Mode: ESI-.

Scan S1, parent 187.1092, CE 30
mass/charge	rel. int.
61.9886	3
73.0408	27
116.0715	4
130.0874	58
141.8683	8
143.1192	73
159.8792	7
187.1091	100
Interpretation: [M-H]- of C8H16N2O3; a weak lead is Gly-Leu, CC(C)CC(NC(=O)CN)C(=O)O or something close to it. Likely class: Carboxylic acids and derivatives. Confidence 0.60. It comes off at 3.2 min.
Peak assignments: 73.0408 C2H5N2O-; 116.0715 C5H10NO2-; 130.0874 C6H12NO2-; 143.1192 C7H15N2O-; 187.1091 C8H15N2O3- precursor
Candidates for C8H16N2O3 [M-H]-, with the chance of each: Gly-Leu, CC(C)CC(NC(=O)CN)C(=O)O (0.60); Gly-Ile, CCC(C)C(NC(=O)CN)C(=O)O (0.09); not listed (0.31)

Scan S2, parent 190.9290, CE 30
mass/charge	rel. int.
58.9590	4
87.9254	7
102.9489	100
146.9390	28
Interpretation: Reads as inorganic or metal-containing ion. Confidence 0.80. It comes off at 3.3 min.

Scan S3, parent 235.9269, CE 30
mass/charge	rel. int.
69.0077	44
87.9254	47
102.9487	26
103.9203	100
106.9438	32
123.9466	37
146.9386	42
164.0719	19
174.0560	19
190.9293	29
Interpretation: Reads as inorganic or metal-containing ion. Confidence 0.80. It comes off at 3.3 min.

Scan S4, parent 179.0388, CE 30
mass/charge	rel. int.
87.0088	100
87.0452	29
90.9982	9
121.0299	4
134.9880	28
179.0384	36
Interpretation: Ion formula probably C6H11O4S-. Confidence 0.89. It comes off at 3.6 min.
Peak assignments: 87.0088 C3H3O3-; 87.0452 C4H7O2-; 179.0384 C6H11O4S- precursor
Candidates for C5H10O2S [M+HCOO]-, with the chance of each: Ethyl 3-mercaptopropionate, CCOC(=O)CCS (0.29); Ethyl (methylthio)acetate, CCOC(=O)CSC (0.04); not listed (0.67)

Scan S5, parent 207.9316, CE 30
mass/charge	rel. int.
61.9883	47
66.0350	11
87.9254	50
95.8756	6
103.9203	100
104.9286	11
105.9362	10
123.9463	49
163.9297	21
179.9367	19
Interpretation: Reads as inorganic or metal-containing ion. Confidence 0.80. It comes off at 3.6 min.

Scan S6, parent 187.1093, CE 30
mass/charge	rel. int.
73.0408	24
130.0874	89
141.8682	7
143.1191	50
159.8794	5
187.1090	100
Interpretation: [M-H]- of C8H16N2O3; a weak lead is Gly-Leu, CC(C)CC(NC(=O)CN)C(=O)O or something close to it. Likely class: Carboxylic acids and derivatives. Confidence 0.60. It comes off at 3.7 min.
Peak assignments: 73.0408 C2H5N2O-; 130.0874 C6H12NO2-; 143.1191 C7H15N2O-; 187.1090 C8H15N2O3- precursor
Candidates for C8H16N2O3 [M-H]-, with the chance of each: Gly-Leu, CC(C)CC(NC(=O)CN)C(=O)O (0.60); Gly-Ile, CCC(C)C(NC(=O)CN)C(=O)O (0.09); not listed (0.31)

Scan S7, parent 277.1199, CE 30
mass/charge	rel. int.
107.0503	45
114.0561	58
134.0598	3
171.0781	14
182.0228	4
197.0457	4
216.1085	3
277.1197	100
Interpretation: Likely tyrosyl-proline, NC(Cc1ccc(O)cc1)C(=O)N1CCCC1C(=O)O or a close isomer (C14H18N2O4, [M-H]-). Confidence 0.89. It comes off at 3.8 min.
Peak assignments: 107.0503 C7H7O-; 114.0561 C5H8NO2-; 171.0781 C7H11N2O3-; 277.1197 C14H17N2O4- precursor
Candidates for C14H18N2O4 [M-H]-, with the chance of each: tyrosyl-proline, NC(Cc1ccc(O)cc1)C(=O)N1CCCC1C(=O)O (0.89); not listed (0.11)

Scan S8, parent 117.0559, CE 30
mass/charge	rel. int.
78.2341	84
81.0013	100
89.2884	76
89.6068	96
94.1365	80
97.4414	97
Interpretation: Composition C5H9O3-; not identified further. This scan alone may not settle the call. Some main peaks are unassigned, so the spectrum may be mixed. It comes off at 3.9 min.

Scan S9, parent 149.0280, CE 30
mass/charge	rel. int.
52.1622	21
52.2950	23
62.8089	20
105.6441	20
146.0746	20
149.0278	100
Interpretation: Composition C5H9O3S-; not identified further. This scan alone may not settle the call. Some main peaks are unassigned, so the spectrum may be mixed. It comes off at 3.9 min.

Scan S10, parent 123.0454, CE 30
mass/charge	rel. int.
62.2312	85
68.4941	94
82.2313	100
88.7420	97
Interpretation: Composition C7H7O2-; not identified further. This scan alone may not settle the call. Some main peaks are unassigned, so the spectrum may be mixed. It comes off at 3.9 min.

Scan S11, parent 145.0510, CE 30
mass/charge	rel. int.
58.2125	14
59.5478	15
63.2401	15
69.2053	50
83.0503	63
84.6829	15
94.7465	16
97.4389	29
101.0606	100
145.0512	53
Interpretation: Composition C6H9O4-; not identified further. Confidence 1.00. It comes off at 4.0 min.
Peak assignments: 83.0503 C5H7O-; 101.0606 C5H9O2-; 145.0512 C6H9O4- precursor

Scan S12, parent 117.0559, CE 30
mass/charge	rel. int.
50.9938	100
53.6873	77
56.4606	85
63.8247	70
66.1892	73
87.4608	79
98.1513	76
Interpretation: Composition C5H9O3-; not identified further. This scan alone may not settle the call. Some main peaks are unassigned, so the spectrum may be mixed. It comes off at 4.1 min.

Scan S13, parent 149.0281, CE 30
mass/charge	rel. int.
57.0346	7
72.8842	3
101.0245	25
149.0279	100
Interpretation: [M-H]- of C5H10O3S; a weak lead is 2-hydroxy-4-(methylthio)butanoate, CSCCC(O)C(=O)O or something close to it. Confidence 0.52. It comes off at 4.1 min.
Peak assignments: 57.0346 C3H5O-; 101.0245 C4H5O3-; 149.0279 C5H9O3S- precursor
Candidates for C5H10O3S [M-H]-, with the chance of each: 2-hydroxy-4-(methylthio)butanoate, CSCCC(O)C(=O)O (0.48); 4-hydroxy-3-methylsulfanylbutanoic acid, CSC(CO)CC(=O)O (0.15); 2-hydroxy-2-methyl-3-methylsulfanylpropanoic acid, CSCC(C)(O)C(=O)O (0.06); not listed (0.31)

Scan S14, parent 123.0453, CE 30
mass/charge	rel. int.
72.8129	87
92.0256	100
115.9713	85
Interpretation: Composition C7H7O2-; not identified further. This scan alone may not settle the call. Some main peaks are unassigned, so the spectrum may be mixed. It comes off at 4.2 min.

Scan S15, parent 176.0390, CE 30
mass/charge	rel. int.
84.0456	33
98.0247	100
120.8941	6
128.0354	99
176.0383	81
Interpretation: Likely N-formyl-l-methionine, CSCCC(NC=O)C(=O)O (C6H11NO3S, [M-H]-). Likely class: Carboxylic acids and derivatives. Confidence 0.74. It comes off at 4.2 min.
Peak assignments: 84.0456 C4H6NO-; 98.0247 C4H4NO2-; 128.0354 C5H6NO3-; 176.0383 C6H10NO3S- precursor
Candidates for C6H11NO3S [M-H]-, with the chance of each: N-formyl-l-methionine, CSCCC(NC=O)C(=O)O (0.74); not listed (0.26)

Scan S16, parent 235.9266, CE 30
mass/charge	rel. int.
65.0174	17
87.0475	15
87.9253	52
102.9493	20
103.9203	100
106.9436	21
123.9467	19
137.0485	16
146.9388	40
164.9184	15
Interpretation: Reads as inorganic or metal-containing ion. Confidence 0.80. It comes off at 4.2 min.

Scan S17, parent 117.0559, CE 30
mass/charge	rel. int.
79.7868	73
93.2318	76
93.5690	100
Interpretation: Composition C5H9O3-; not identified further. This scan alone may not settle the call. Some main peaks are unassigned, so the spectrum may be mixed. It comes off at 4.4 min.

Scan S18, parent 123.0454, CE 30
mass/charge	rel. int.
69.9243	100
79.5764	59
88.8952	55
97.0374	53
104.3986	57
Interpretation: Composition C7H7O2-; not identified further. Some main peaks are unassigned, so the spectrum may be mixed. It comes off at 4.4 min.

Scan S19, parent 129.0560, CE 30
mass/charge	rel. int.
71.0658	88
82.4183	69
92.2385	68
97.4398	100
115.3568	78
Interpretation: Ion formula probably C6H9O3-. This scan alone may not settle the call. Some main peaks are unassigned, so the spectrum may be mixed. It comes off at 4.5 min.

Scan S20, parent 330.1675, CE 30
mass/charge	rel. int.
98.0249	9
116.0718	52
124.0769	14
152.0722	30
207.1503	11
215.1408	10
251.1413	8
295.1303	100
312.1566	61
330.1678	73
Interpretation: [M-H]- of C14H25N3O6; a weak lead is Asp-Val-Val, CC(C)C(NC(=O)C(NC(=O)C(N)CC(=O)O)C(C)C)C(=O)O or something close to it. Confidence 0.53. It comes off at 4.5 min.
Peak assignments: 98.0249 C4H4NO2-; 116.0718 C5H10NO2-; 124.0769 C7H10NO-; 152.0722 C8H10NO2-; 207.1503 C12H19N2O-; 215.1408 C10H19N2O3-; 295.1303 C14H19N2O5-; 312.1566 C14H22N3O5-; 330.1678 C14H24N3O6- precursor
Candidates for C14H25N3O6 [M-H]-, with the chance of each: Asp-Val-Val, CC(C)C(NC(=O)C(NC(=O)C(N)CC(=O)O)C(C)C)C(=O)O (0.53); not listed (0.47)

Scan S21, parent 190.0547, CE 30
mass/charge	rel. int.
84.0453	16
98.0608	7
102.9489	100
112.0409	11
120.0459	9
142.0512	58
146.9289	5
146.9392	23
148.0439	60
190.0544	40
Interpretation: Composition C7H12NO3S-; not identified further. Likely class: Carboxylic acids and derivatives. Confidence 1.00. It comes off at 4.6 min.
Peak assignments: 84.0453 C4H6NO-; 98.0608 C5H8NO-; 112.0409 C5H6NO2-; 120.0459 C7H6NO-; 142.0512 C6H8NO3-; 148.0439 C5H10NO2S-; 190.0544 C7H12NO3S- precursor

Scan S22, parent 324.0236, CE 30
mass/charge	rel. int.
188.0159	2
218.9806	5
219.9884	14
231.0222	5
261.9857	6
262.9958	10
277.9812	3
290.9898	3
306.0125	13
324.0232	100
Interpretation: Likely Urothion, CSc1c(C(O)CO)sc2nc3nc(N)[nH]c(=O)c3nc12 (C11H11N5O3S2, [M-H]-). Confidence 0.74. It comes off at 4.7 min.
Peak assignments: 231.0222 C9H5N5OS-•; 306.0125 C11H8N5O2S2-; 324.0232 C11H10N5O3S2- precursor
Candidates for C11H11N5O3S2 [M-H]-, with the chance of each: Urothion, CSc1c(C(O)CO)sc2nc3nc(N)[nH]c(=O)c3nc12 (0.74); not listed (0.26)

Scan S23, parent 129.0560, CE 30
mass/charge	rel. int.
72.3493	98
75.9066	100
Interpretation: Composition C6H9O3-; not identified further. This scan alone may not settle the call. Some main peaks are unassigned, so the spectrum may be mixed. It comes off at 4.7 min.

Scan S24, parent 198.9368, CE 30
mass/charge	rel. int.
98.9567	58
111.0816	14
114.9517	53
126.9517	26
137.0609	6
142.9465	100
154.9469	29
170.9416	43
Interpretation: Reads as inorganic or metal-containing ion. Confidence 0.80. It comes off at 4.7 min.

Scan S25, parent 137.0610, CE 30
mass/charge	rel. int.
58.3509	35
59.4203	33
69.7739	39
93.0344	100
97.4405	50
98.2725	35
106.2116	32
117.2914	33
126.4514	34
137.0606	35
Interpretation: Composition C8H9O2-; not identified further. This scan alone may not settle the call. Some main peaks are unassigned, so the spectrum may be mixed. It comes off at 4.9 min.

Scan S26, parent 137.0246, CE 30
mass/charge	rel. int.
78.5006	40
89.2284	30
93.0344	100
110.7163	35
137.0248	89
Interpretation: Composition C7H5O3-; not identified further. This scan alone may not settle the call. The spectrum may be mixed. It comes off at 4.9 min.

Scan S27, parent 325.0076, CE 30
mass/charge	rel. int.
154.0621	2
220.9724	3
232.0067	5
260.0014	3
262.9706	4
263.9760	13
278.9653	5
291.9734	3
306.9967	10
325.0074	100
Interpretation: Ion formula probably C11H9N4O4S2-. Confidence 0.81. It comes off at 5.0 min.
Peak assignments: 306.9967 C11H7N4O3S2-; 325.0074 C11H9N4O4S2- precursor

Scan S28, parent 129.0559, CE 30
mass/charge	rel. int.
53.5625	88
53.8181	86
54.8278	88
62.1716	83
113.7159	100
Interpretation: Composition C6H9O3-; not identified further. This scan alone may not settle the call. Some main peaks are unassigned, so the spectrum may be mixed. It comes off at 5.0 min.

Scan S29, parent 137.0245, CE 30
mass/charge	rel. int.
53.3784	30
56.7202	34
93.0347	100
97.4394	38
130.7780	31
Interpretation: Composition C7H5O3-; not identified further. This scan alone may not settle the call. Some main peaks are unassigned, so the spectrum may be mixed. It comes off at 5.2 min.

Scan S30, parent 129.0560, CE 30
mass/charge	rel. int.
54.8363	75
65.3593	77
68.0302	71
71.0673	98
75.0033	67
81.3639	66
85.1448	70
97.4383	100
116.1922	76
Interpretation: Ion formula probably C6H9O3-. Some main peaks are unassigned, so the spectrum may be mixed. It comes off at 5.2 min.

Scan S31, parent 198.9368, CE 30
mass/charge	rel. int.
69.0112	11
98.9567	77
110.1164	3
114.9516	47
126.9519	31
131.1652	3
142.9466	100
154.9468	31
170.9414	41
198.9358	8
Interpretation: Reads as inorganic or metal-containing ion. Confidence 0.80. It comes off at 5.3 min.

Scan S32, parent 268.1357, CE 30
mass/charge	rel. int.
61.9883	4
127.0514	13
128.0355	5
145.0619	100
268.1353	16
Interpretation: Unassigned. It comes off at 5.4 min.

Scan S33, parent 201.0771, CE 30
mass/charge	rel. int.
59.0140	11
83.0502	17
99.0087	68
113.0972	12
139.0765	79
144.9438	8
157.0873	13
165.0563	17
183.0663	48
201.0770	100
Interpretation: [M-H]- of C9H14O5; best candidate, uncertain: 4-oxononanedioic acid, O=C(O)CCCCC(=O)CCC(=O)O. Likely class: Keto acids and derivatives. Confidence 0.67. It comes off at 5.5 min.
Peak assignments: 59.0140 C2H3O2-; 83.0502 C5H7O-; 99.0087 C4H3O3-; 113.0972 C7H13O-; 139.0765 C8H11O2-; 157.0873 C8H13O3-; 165.0563 C9H9O3-; 183.0663 C9H11O4-; 201.0770 C9H13O5- precursor
Candidates for C9H14O5 [M-H]-, with the chance of each: 4-oxononanedioic acid, O=C(O)CCCCC(=O)CCC(=O)O (0.67); not listed (0.33)

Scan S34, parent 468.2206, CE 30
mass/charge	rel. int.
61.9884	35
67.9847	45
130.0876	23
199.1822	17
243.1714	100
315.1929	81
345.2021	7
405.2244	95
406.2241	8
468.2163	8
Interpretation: Candidate ion formulas, none certain: C18H34N3O11-, score 0.69. Assuming C18H34N3O11-: main product ions: 345.2021 C16H29N2O6-, 315.1929 C15H27N2O5-, 243.1714 C12H23N2O3-, 199.1822 C11H23N2O-, 130.0876 C6H12NO2-. It comes off at 5.5 min.

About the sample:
Instrument: Thermo Scientific Q Exactive Plus
